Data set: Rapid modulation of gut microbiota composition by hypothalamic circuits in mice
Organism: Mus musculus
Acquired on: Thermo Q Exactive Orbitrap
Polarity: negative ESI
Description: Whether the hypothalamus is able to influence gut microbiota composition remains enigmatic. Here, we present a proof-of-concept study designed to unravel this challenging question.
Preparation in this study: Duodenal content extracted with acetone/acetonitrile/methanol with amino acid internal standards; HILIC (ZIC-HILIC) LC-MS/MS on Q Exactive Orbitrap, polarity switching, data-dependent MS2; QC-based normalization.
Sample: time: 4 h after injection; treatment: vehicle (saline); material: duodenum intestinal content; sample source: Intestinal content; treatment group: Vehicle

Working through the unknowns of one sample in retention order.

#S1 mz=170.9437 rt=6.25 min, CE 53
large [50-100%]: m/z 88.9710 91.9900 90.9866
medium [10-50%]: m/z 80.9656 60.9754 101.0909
Likely inorganic or metal-containing ion.

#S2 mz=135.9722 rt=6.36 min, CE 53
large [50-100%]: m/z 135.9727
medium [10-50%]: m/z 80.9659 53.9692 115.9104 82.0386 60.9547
Likely inorganic or metal-containing ion.

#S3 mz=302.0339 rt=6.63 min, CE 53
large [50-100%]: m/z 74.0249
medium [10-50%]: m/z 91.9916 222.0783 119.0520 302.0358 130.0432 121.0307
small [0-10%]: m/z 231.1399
Neutral losses: SO3 to 222.0783. Low-mass fragments fit 74.0249 C2H4NO2-. Possible markers: 74.0249 (glycinate).

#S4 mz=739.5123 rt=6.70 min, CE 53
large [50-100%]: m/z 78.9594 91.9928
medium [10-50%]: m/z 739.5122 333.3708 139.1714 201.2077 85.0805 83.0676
Tentative composition C41H73NO8P-. The selected precursor is its M+1 isotope peak.

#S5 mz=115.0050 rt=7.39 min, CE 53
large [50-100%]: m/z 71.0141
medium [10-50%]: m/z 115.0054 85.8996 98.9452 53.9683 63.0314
Neutral losses: CO2 to 71.0141. Low-mass fragments fit 71.0141 C3H3O2-.

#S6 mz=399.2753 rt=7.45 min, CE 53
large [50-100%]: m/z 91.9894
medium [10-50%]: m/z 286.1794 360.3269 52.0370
Tentative composition C22H39O6-.

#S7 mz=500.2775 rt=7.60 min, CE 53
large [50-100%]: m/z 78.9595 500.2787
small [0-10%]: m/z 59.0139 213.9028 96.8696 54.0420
Tentative composition C25H43NO7P-.
Structure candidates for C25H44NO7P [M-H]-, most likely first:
0.16 GP-NAE 20:4, CCCCCC=CCC=CCC=CCC=CCCCC(=O)NCCOP(=O)(O)OCC(O)CO
0.84 something else
Peak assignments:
m/z 500.2787 C25H43NO7P- (precursor)
m/z 78.9595 O3P-
m/z 59.0139 C2H3O2-

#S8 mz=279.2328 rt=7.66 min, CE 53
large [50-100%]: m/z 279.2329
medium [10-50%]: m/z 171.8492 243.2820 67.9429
Tentative composition C18H31O2-.

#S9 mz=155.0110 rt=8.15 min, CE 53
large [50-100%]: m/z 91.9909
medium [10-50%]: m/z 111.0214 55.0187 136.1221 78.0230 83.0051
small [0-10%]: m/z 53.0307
Neutral losses: CO2 to 111.0214. Low-mass fragments fit 55.0187 C3H3O-.

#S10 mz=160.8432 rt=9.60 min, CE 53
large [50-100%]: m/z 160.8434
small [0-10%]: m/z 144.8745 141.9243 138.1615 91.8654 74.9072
Likely inorganic or metal-containing ion.

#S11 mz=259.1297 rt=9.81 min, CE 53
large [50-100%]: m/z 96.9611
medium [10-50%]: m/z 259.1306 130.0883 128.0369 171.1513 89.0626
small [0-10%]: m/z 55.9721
Tentative composition C11H19N2O5-. This spectrum alone may not be enough to confirm it. Some main peaks are unassigned, so the spectrum may be mixed.

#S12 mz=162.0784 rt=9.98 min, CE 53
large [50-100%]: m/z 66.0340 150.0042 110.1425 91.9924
Tentative composition C7H8N5-. Some main peaks are unassigned, so the spectrum may be mixed.

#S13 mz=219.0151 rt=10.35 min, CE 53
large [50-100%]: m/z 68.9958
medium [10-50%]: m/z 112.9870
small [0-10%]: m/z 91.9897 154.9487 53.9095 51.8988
Tentative composition C7H7O8-. This ion alone may not settle the call. Some main peaks are unassigned, so the spectrum may be mixed. The spectrum may be mixed.

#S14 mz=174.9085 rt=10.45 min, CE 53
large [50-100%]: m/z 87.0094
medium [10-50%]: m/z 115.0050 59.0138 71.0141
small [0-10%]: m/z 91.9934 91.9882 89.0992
Not annotated. The spectrum may be mixed.

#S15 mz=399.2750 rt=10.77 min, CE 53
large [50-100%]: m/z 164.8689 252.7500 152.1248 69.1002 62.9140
Tentative composition C22H39O6-. Some main peaks are unassigned, so the spectrum may be mixed.
